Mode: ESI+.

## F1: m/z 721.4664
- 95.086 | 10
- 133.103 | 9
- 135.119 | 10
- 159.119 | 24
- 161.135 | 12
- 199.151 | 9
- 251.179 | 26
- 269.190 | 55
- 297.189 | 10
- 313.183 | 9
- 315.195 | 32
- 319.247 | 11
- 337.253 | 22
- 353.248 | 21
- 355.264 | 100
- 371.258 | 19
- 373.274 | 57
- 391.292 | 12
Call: Best ion formula, uncertain: C44H65O8+. This ion alone may not settle the call. tR 247 s.
Assigned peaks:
  373.274 = C24H37O3+
  371.258 = C24H35O3+
  355.264 = C24H35O2+
  353.248 = C24H33O2+
  337.253 = C24H33O+
  319.247 = C17H35O5+
  315.195 = C20H27O3+
  297.189 = C13H29O7+
  269.190 = C19H25O+
  251.179 = C19H23+
  95.086 = C7H11+

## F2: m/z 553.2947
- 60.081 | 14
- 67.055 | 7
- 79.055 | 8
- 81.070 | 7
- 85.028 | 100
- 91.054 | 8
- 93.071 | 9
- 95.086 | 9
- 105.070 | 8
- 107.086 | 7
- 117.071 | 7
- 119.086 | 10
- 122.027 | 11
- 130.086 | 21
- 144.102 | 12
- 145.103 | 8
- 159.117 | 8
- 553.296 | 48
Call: Small ions: 159.117 C12H15+, 119.086 C9H11+, 107.086 C8H11+, 105.070 C8H9+, 95.086 C7H11+, 93.071 C7H9+, 91.054 C7H7+, 85.028 C4H5O2+, 81.070 C6H9+, 79.055 C6H7+, 67.055 C5H7+, 60.081 C3H10N+. Possible markers: 85.028 (the acylcarnitine marker). tR 248 s.

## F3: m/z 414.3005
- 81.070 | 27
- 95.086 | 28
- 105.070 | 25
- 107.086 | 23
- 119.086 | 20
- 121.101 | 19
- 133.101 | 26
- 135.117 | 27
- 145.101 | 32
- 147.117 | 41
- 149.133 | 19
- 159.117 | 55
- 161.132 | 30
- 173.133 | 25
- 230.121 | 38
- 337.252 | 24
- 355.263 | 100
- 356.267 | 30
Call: [M+H-2H2O]+ of C26H43NO5; a weak lead is Glycoursodeoxycholic acid, CC(CCC(=O)NCC(=O)O)C1CCC2C3C(O)CC4CC(O)CCC4(C)C3CCC12C or something close to it. tR 249 s.
Assigned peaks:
  355.263 = C24H35O2+ loss of C2H5NO
  337.252 = C24H33O+ loss of C2H7NO2
  173.133 = C13H17+
  161.132 = C12H17+
  159.117 = C12H15+
  149.133 = C11H17+
  147.117 = C11H15+
  145.101 = C11H13+
  135.117 = C10H15+
  133.101 = C10H13+
  121.101 = C9H13+
  119.086 = C9H11+
  107.086 = C8H11+
  105.070 = C8H9+
  95.086 = C7H11+
  81.070 = C6H9+
Possible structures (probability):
  0.20 Glycoursodeoxycholic acid, CC(CCC(=O)NCC(=O)O)C1CCC2C3C(O)CC4CC(O)CCC4(C)C3CCC12C as [M+H-2H2O]+
  0.08 Glycohyodeoxycholic acid, CC(CCC(=O)NCC(=O)O)C1CCC2C3CC(O)C4CC(O)CCC4(C)C3CCC12C as [M+H-2H2O]+
  0.07 CC(CCC(=O)O)C1CCC2C3C(O)CC4CC(OC(=O)CN)CCC4(C)C3CCC12C as [M+H-2H2O]+
  0.04 CC(CCC(=O)NCC(=O)O)C1CCC2C3CC=C4CC(O)CCC4(C)C3CCC12C as [M+H-H2O]+
  0.61 something else

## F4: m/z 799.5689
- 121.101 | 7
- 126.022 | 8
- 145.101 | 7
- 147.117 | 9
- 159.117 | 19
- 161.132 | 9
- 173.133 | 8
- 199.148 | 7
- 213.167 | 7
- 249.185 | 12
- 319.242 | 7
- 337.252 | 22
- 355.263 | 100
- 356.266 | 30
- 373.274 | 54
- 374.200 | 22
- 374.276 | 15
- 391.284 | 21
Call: Small ions: 173.133 C13H17+, 161.132 C12H17+, 159.117 C12H15+, 147.117 C11H15+, 145.101 C11H13+, 121.101 C9H13+. tR 250 s.

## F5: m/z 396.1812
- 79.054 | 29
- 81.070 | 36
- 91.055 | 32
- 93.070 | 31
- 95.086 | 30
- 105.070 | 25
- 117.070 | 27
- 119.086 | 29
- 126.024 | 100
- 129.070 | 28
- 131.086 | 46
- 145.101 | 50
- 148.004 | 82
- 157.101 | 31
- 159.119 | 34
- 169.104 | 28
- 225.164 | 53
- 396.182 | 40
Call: Small ions: 157.101 C12H13+, 145.101 C11H13+, 131.086 C10H11+, 129.070 C10H9+, 119.086 C9H11+, 117.070 C9H9+, 105.070 C8H9+, 95.086 C7H11+, 93.070 C7H9+, 91.055 C7H7+, 81.070 C6H9+, 79.054 C6H7+. Possible markers: 91.055 (benzyl or tropylium). tR 251 s.

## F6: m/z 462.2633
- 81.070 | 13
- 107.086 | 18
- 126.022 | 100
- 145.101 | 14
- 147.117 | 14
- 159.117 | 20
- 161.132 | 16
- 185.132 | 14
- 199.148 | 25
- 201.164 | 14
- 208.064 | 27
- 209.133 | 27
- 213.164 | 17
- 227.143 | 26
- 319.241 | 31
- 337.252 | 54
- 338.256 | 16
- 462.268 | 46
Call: Best ion formula, uncertain: C26H40NO4S+. tR 252 s.
Assigned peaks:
  462.268 = C26H40NO4S+ precursor
  337.252 = C24H33O+ loss of C2H7NO3S
  319.241 = C24H31+ loss of C2H9NO4S
  227.143 = C16H19O+
  213.164 = C16H21+
  209.133 = C16H17+
  208.064 = C7H14NO4S+
  201.164 = C15H21+
  199.148 = C15H19+
  185.132 = C14H17+
  161.132 = C12H17+
  159.117 = C12H15+
  147.117 = C11H15+
  145.101 = C11H13+
  126.022 = C2H8NO3S+
  107.086 = C8H11+
  81.070 = C6H9+

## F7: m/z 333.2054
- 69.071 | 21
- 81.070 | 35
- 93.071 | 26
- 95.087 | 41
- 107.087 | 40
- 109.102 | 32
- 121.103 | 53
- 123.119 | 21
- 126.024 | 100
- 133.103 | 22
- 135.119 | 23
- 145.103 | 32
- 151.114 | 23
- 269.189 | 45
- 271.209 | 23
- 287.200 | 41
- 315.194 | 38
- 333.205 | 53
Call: Composition C20H29O4+; not identified further. A better scan would help confirm this. tR 252 s.

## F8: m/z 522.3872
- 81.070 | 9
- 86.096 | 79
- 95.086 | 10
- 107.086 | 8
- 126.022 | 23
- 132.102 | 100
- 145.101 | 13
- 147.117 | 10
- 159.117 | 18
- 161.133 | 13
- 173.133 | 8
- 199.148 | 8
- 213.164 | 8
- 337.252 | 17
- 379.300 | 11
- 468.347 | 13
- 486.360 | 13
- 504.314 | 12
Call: Small ions: 173.133 C13H17+, 161.133 C12H17+, 159.117 C12H15+, 147.117 C11H15+, 145.101 C11H13+, 107.086 C8H11+, 95.086 C7H11+, 86.096 C5H12N+, 81.070 C6H9+. Possible markers: 86.096 (leucine or isoleucine immonium). tR 253 s.

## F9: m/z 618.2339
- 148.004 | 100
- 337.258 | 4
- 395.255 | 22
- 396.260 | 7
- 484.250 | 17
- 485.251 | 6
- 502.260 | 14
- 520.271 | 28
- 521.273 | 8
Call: [M+Na]+ of C26H45NO10S2; a weak lead is 3-Sulfocholyltaurine, CC(CCC(=O)NCCS(=O)(=O)O)C1CCC2C3C(O)CC4CC(OS(=O)(=O)O)CCC4(C)C3CC(O)C12C or something close to it. Likely class: Steroids and steroid derivatives. tR 254 s.
Assigned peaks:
  520.271 = C26H43NNaO6S+ loss of H2O4S
Possible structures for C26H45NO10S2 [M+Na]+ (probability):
  0.14 3-Sulfocholyltaurine, CC(CCC(=O)NCCS(=O)(=O)O)C1CCC2C3C(O)CC4CC(OS(=O)(=O)O)CCC4(C)C3CC(O)C12C
  0.09 CC(CCC(=O)NCCS(=O)(=O)O)C1CCC2C3C(OS(=O)(=O)O)CC4CC(O)CCC4(C)C3CC(O)C12C
  0.07 CC(CCC(=O)NCCS(=O)(=O)O)C1CCC2C3C(OS(=O)(=O)O)C(O)C4CC(O)CCC4(C)C3CCC12C
  0.70 something else

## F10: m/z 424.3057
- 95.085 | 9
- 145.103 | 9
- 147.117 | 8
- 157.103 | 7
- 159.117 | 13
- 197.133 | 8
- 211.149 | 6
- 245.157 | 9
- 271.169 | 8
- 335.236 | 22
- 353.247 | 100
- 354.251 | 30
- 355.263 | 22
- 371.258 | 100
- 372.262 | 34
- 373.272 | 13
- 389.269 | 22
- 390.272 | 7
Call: Likely 3-Dehydrocholic acid, CC(CCC(=O)O)C1CCC2C3C(O)CC4CC(=O)CCC4(C)C3CC(O)C12C or a close isomer (C24H38O5, [M+NH4]+). Likely class: Steroids and steroid derivatives. tR 254 s.
Assigned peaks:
  389.269 = C24H37O4+ loss of H2O + NH3
  371.258 = C24H35O3+ loss of 2 H2O + NH3
  353.247 = C24H33O2+ loss of H9NO3
  335.236 = C24H31O+ loss of H11NO4
  211.149 = C16H19+
  197.133 = C15H17+
  159.117 = C12H15+
  147.117 = C11H15+
  95.085 = C7H11+
Possible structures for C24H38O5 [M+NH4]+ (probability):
  0.38 3-Dehydrocholic acid, CC(CCC(=O)O)C1CCC2C3C(O)CC4CC(=O)CCC4(C)C3CC(O)C12C
  0.62 something else

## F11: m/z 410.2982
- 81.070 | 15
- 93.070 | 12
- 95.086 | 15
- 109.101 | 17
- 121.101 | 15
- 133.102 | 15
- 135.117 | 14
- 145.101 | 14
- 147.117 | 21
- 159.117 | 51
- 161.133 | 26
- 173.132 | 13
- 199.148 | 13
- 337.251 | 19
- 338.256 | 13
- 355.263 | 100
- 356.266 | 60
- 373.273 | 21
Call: Likely Muricholic acid, CC(CCC(=O)O)C1CCC2C3C(O)C(O)C4CC(O)CCC4(C)C3CCC12C or a close isomer (C24H40O5, [M+H]+). Likely class: Steroids and steroid derivatives. What was isolated is the M+1 isotope of that ion. tR 256 s.

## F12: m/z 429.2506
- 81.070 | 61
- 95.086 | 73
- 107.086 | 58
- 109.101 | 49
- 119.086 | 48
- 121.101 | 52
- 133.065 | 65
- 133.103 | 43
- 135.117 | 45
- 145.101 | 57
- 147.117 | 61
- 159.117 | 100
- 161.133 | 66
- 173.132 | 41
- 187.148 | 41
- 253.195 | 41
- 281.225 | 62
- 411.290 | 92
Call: Small ions: 173.132 C13H17+, 161.133 C12H17+, 159.117 C12H15+, 147.117 C11H15+, 145.101 C11H13+, 135.117 C10H15+, 121.101 C9H13+, 119.086 C9H11+, 109.101 C8H13+, 107.086 C8H11+, 95.086 C7H11+, 81.070 C6H9+. tR 257 s.

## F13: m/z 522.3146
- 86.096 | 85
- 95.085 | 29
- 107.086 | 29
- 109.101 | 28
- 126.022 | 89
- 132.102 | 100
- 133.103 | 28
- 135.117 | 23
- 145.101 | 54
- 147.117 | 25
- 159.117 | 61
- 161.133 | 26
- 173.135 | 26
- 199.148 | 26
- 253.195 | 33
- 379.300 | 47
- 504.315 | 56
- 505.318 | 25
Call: Small ions: 161.133 C12H17+, 159.117 C12H15+, 147.117 C11H15+, 145.101 C11H13+, 135.117 C10H15+, 109.101 C8H13+, 107.086 C8H11+, 95.085 C7H11+, 86.096 C5H12N+. Possible markers: 86.096 (leucine or isoleucine immonium). tR 257 s.

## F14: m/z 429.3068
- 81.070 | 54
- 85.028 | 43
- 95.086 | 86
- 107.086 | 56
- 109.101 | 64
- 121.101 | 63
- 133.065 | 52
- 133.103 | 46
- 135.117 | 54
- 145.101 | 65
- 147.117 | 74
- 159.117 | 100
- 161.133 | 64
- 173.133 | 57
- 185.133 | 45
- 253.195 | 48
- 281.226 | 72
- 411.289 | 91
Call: Small ions: 173.133 C13H17+, 161.133 C12H17+, 159.117 C12H15+, 147.117 C11H15+, 145.101 C11H13+, 135.117 C10H15+, 121.101 C9H13+, 109.101 C8H13+, 107.086 C8H11+, 95.086 C7H11+, 85.028 C4H5O2+, 81.070 C6H9+. tR 257 s.

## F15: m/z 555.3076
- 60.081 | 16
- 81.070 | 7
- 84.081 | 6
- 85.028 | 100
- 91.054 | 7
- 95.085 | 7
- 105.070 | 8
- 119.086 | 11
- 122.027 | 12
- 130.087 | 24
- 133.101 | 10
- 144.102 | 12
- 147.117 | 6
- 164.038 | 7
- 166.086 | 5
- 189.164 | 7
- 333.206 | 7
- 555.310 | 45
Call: Small ions: 147.117 C11H15+, 133.101 C10H13+, 119.086 C9H11+, 105.070 C8H9+, 95.085 C7H11+, 91.054 C7H7+, 85.028 C4H5O2+, 84.081 C5H10N+, 81.070 C6H9+, 60.081 C3H10N+. Possible markers: 85.028 (the acylcarnitine marker). tR 262 s.

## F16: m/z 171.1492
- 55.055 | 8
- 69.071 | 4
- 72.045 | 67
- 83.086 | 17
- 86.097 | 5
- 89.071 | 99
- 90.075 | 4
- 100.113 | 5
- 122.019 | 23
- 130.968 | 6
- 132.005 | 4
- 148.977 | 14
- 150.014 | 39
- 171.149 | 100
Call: Tentatively 3-Cyclohexyl-1,1-dimethylurea, CN(C)C(=O)NC1CCCCC1 (C9H18N2O, [M+H]+). Likely class: Organic carbonic acids and derivatives. tR 263 s.
Assigned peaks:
  171.149 = C9H19N2O+ precursor
  100.113 = C6H14N+ loss of C3H5NO
  89.071 = C3H9N2O+ loss of C6H10
  86.097 = C5H12N+ loss of C4H7NO
  83.086 = C6H11+ loss of C3H8N2O
  72.045 = C3H6NO+ loss of C6H13N
  69.071 = C5H9+ loss of C4H10N2O
  55.055 = C4H7+ loss of C5H12N2O
Possible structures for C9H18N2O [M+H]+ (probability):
  0.63 3-Cyclohexyl-1,1-dimethylurea, CN(C)C(=O)NC1CCCCC1
  0.37 something else

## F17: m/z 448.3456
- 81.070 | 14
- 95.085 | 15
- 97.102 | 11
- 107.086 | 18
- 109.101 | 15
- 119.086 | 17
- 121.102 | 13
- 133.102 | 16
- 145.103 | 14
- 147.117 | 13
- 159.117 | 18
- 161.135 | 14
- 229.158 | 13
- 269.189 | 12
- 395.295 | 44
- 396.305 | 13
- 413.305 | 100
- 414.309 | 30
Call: [M+NH4]+ of C27H42O4; a weak lead is CC(CCCC(C)C1CCC2C3C(O)CC4=CC(=O)CCC4(C)C3CCC12C)C(=O)O or something close to it. Likely class: Steroids and steroid derivatives. tR 266 s.
Assigned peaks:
  413.305 = C27H41O3+ loss of H2O + NH3
  396.305 = C27H40O2+•
  395.295 = C27H39O2+ loss of 2 H2O + NH3
  229.158 = C16H21O+
  159.117 = C12H15+
  147.117 = C11H15+
  133.102 = C10H13+
  121.102 = C9H13+
  119.086 = C9H11+
  109.101 = C8H13+
  107.086 = C8H11+
  97.102 = C7H13+
  95.085 = C7H11+
  81.070 = C6H9+
Possible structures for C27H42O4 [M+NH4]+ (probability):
  0.28 CC(CCCC(C)C1CCC2C3C(O)CC4=CC(=O)CCC4(C)C3CCC12C)C(=O)O
  0.72 something else

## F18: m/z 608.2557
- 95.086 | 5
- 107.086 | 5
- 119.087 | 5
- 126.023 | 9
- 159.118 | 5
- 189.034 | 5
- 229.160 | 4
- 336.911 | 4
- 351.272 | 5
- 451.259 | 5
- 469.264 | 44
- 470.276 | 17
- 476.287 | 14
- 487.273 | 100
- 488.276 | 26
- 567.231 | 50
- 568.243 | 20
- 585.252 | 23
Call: Small ions: 119.087 C9H11+, 107.086 C8H11+. tR 266 s.

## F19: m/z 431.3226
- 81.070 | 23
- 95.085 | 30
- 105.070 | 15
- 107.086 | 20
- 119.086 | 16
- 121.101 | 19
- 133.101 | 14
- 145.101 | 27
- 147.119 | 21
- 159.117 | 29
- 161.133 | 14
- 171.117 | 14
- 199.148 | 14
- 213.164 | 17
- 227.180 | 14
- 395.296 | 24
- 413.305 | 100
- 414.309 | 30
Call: Small ions: 171.117 C13H15+, 161.133 C12H17+, 159.117 C12H15+, 145.101 C11H13+, 133.101 C10H13+, 121.101 C9H13+, 119.086 C9H11+, 107.086 C8H11+, 105.070 C8H9+, 95.085 C7H11+, 81.070 C6H9+. tR 266 s.

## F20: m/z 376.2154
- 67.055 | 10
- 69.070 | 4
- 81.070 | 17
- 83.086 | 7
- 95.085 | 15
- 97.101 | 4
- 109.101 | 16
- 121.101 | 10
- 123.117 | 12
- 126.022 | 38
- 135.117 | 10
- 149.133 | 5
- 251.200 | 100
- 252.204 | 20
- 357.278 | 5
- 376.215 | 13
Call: A weak lead: FA 16:2;O amide of taurine, C18H33NO5S, [M+H]+. tR 267 s.
Assigned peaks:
  376.215 = C18H34NO5S+ precursor
  251.200 = C16H27O2+ loss of C2H7NO3S
  149.133 = C11H17+
  135.117 = C10H15+
  126.022 = C2H8NO3S+
  123.117 = C9H15+
  121.101 = C9H13+
  109.101 = C8H13+
  97.101 = C7H13+
  95.085 = C7H11+
  83.086 = C6H11+
  81.070 = C6H9+
  69.070 = C5H9+
  67.055 = C5H7+

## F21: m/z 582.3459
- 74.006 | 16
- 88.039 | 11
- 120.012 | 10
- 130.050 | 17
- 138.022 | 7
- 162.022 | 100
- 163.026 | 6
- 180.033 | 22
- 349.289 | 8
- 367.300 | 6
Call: Candidate ion formulas, none certain: C31H52NO7S+ (score 0.29, explains 97%). Small ions: 130.050 C5H8NO3+, 88.039 C3H6NO2+. tR 268 s.

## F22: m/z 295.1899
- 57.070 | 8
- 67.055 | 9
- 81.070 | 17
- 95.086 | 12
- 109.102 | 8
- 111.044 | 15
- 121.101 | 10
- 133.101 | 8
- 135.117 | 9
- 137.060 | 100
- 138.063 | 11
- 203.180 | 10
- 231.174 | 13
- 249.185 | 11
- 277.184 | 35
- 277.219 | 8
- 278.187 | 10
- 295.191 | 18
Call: C17H27O4+; most likely C17H26O4 as [M+H]+. No structure assigned. tR 268 s.
Assigned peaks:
  295.191 = C17H27O4+ precursor
  249.185 = C16H25O2+ loss of CH2O2
  231.174 = C16H23O+ loss of CH2O2 + H2O
  203.180 = C15H23+ loss of C2H4O4
  137.060 = C8H9O2+ loss of C9H18O2
  135.117 = C10H15+ loss of C7H12O4
  133.101 = C10H13+ loss of C7H14O4
  121.101 = C9H13+ loss of C8H14O4
  111.044 = C6H7O2+ loss of C11H20O2
  95.086 = C7H11+
  81.070 = C6H9+
  67.055 = C5H7+
  57.070 = C4H9+

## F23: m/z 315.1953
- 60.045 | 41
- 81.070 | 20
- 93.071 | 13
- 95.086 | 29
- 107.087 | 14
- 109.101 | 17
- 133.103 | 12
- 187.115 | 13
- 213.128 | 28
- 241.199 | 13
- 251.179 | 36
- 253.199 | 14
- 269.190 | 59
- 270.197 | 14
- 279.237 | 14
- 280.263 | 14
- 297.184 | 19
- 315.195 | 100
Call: Composition C20H27O3+; not identified further. tR 268 s.

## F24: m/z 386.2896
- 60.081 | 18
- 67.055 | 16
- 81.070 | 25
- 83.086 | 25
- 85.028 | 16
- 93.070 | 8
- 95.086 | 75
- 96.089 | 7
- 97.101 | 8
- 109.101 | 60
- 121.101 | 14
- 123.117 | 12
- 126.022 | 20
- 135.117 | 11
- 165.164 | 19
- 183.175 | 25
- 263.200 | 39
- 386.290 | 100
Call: C21H40NO5+; most likely C21H39NO5 as [M+H]+. No structure assigned. tR 268 s.
Assigned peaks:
  386.290 = C21H40NO5+ precursor
  183.175 = C12H23O+
  165.164 = C12H21+
  135.117 = C10H15+
  123.117 = C9H15+
  121.101 = C9H13+
  109.101 = C8H13+
  97.101 = C7H13+
  95.086 = C7H11+
  93.070 = C7H9+
  85.028 = C4H5O2+
  83.086 = C6H11+
  81.070 = C6H9+
  67.055 = C5H7+
  60.081 = C3H10N+

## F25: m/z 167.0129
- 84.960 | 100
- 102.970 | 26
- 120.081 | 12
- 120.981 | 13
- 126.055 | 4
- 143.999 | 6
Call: Likely inorganic or metal-containing ion. tR 269 s.

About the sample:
Species: Mus musculus
Acquired on: Q-Exactive
Preparation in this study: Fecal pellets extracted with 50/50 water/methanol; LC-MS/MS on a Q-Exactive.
Sample: material: feces; genotype: LDLR knockout; extract: 50/50 water/methanol; cage: 2; setting: In chamber; dose: 8 weeks; time: collection 2; medium: high-fat diet; latitude and longitude as deposited: 32.84 N, 117.26 W; treatment: intermittent hypoxia (IHH)
Data set: Mouse Fecal Metabolites
Repository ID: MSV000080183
